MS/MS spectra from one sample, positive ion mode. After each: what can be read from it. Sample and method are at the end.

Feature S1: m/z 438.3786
dominant (>30%) at m/z 89.0603; 133.0859; 421.3520.
intermediate (5-30%) at m/z 57.0708 [C4H9+]; 71.0863 [C5H11+]; 85.1018 [C6H13+]; 177.1119; 239.1488; 438.3787 [C23H52NO6+ precursor].
minor (<5%) at m/z 107.0705 [C4H11O3+].
Annotation: Ion C23H52NO6+, likely [M+NH4]+ of C23H48O6; structure open. (p = 0.99). Retention 41.7 min.
Possible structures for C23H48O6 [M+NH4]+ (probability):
- 2-[2-[2-[2-(2-tridecoxyethoxy)ethoxy]ethoxy]ethoxy]ethanol, CCCCCCCCCCCCCOCCOCCOCCOCCOCCO 0.30
- not listed 0.70

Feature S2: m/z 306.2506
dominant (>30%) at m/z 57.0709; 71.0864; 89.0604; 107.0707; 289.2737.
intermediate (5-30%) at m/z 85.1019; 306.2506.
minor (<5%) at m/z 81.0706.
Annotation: Fragments with one fitting formula: 89.0604 C4H9O2+, 85.1019 C6H13+. Retention 42.1 min.

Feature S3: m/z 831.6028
dominant (>30%) at m/z 71.0863 [C5H11+]; 89.0603 [C4H9O2+]; 133.0861 [C6H13O3+].
intermediate (5-30%) at m/z 73.0655 [C4H9O+]; 75.9114; 85.1018 [C6H13+]; 87.0447 [C4H7O2+]; 131.9920; 156.9115; 177.1124 [C8H17O4+]; 283.1750; 507.1026; 511.4561; 528.8619; 683.4150; 820.2308.
Annotation: Ion C42H87O15+, likely [M+H]+ of C42H86O15; structure open. (p = 0.78). Retention 42.7 min.
Possible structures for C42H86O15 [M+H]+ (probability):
- CCCCCCCCCCCCCCOCCOCCOCCOCCOCCOCCOCCOCCOCCOCCOCCOCCOCCOCCO 0.30
- not listed 0.70

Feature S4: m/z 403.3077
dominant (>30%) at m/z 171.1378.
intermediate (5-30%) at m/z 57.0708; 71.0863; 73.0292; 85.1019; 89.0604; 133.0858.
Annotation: Fragments with one fitting formula: 89.0604 C4H9O2+, 85.1019 C6H13+, 73.0292 C3H5O2+, 71.0863 C5H11+. Retention 42.8 min.

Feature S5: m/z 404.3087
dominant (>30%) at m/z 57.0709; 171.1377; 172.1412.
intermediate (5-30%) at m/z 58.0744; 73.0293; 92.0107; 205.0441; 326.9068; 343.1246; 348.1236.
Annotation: The ion is C22H43O6+. The selected precursor is its M+1 isotope peak. (p = 0.97). Retention 43.0 min.

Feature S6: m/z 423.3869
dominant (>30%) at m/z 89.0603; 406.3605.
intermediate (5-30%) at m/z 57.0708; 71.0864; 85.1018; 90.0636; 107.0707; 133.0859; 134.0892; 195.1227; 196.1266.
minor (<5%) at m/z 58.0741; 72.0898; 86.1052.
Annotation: Fragments with one fitting formula: 133.0859 C6H13O3+, 107.0707 C4H11O3+, 89.0603 C4H9O2+, 85.1018 C6H13+. Retention 46.5 min.

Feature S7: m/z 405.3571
dominant (>30%) at m/z 57.0709 [C4H9+]; 71.0864 [C5H11+]; 85.1019 [C6H13+]; 89.0604; 149.0233; 405.3563 [C23H49O5+ precursor].
intermediate (5-30%) at m/z 92.0118; 133.0864; 154.1286; 173.9565; 177.1132; 195.1234 [C8H19O5+]; 242.8206; 365.3214; 386.0575.
Annotation: [M+H]+ of C23H48O5; a weak lead is 2-[2-[2-(2-pentadecoxyethoxy)ethoxy]ethoxy]ethanol, CCCCCCCCCCCCCCCOCCOCCOCCOCCO or something close to it. (p = 0.62). Retention 46.7 min.
Possible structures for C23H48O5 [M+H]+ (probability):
- 2-[2-[2-(2-pentadecoxyethoxy)ethoxy]ethoxy]ethanol, CCCCCCCCCCCCCCCOCCOCCOCCOCCO 0.62
- not listed 0.38

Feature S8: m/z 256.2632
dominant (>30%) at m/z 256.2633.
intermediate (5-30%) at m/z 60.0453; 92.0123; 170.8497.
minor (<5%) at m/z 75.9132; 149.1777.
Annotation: The ion is C16H34NO+. Retention 47.4 min.

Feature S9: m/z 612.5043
dominant (>30%) at m/z 89.0604; 133.0860; 595.4775.
intermediate (5-30%) at m/z 57.0708 [C4H9+]; 71.0864 [C5H11+]; 73.0656 [C4H9O+]; 75.9145; 85.1020 [C6H13+]; 87.0448 [C4H7O2+]; 92.0133; 170.8544; 177.1116; 371.2263; 612.5044 [C32H70NO9+ precursor].
minor (<5%) at m/z 76.0296; 351.8847.
Annotation: [M+NH4]+ of C32H66O9; a weak lead is CCCCCCCCCCCCCCCCOCCOCCOCCOCCOCCOCCOCCOCCO or something close to it. Likely class: Organooxygen compounds. (p = 0.52). Retention 48.1 min.
Possible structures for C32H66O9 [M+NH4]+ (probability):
- CCCCCCCCCCCCCCCCOCCOCCOCCOCCOCCOCCOCCOCCO 0.31
- not listed 0.69

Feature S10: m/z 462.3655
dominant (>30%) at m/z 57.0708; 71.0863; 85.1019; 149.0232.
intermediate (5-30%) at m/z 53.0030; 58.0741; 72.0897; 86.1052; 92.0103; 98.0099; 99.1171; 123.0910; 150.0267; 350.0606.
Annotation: Ion C29H49O4+, likely [M+H]+ of C29H48O4; structure open. The selected precursor is its M+1 isotope peak. (p = 0.87). Retention 48.8 min.

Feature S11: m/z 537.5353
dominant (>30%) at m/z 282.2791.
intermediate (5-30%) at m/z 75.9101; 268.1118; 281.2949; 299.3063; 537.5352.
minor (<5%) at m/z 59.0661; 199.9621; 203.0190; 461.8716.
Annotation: The ion is C34H69N2O2+. Retention 49.9 min.

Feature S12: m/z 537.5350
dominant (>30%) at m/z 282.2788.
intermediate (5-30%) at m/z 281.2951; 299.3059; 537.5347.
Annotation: The ion is C34H69N2O2+. Retention 50.9 min.

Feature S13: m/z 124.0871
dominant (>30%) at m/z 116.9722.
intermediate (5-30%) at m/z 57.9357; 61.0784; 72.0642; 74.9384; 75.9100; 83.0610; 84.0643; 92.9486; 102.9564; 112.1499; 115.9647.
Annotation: Reads as inorganic or metal-containing ion. (p = 0.80). Retention 51.2 min.

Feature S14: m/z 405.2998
dominant (>30%) at m/z 57.0708 [C4H9+]; 149.0232 [C8H5O3+].
intermediate (5-30%) at m/z 71.0864 [C5H11+]; 75.8861; 84.9901; 85.1021 [C6H13+]; 93.0370; 113.9649.
Annotation: Ion C25H41O4+, likely [M+H]+ of C25H40O4; structure open. Likely class: Benzene and substituted derivatives. (p = 0.97). Retention 53.6 min.
Possible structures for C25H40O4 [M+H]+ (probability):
- 1-O-heptyl 2-O-(8-methylnonyl) benzene-1,2-dicarboxylate, CCCCCCCOC(=O)c1ccccc1C(=O)OCCCCCCCC(C)C 0.20
- CC(C)CCCCCCCOC(=O)c1ccccc1C(=O)OCCCCC(C)C (in silico) 0.10
- CC(C)CCCCCCOC(=O)c1ccccc1C(=O)OCCCCCC(C)C 0.05
- CCCCCCCCCCOC(=O)c1ccccc1C(=O)OC(C(C)C)C(C)C 0.04
- not listed 0.61

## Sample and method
Acquired on: Q Exactive
Run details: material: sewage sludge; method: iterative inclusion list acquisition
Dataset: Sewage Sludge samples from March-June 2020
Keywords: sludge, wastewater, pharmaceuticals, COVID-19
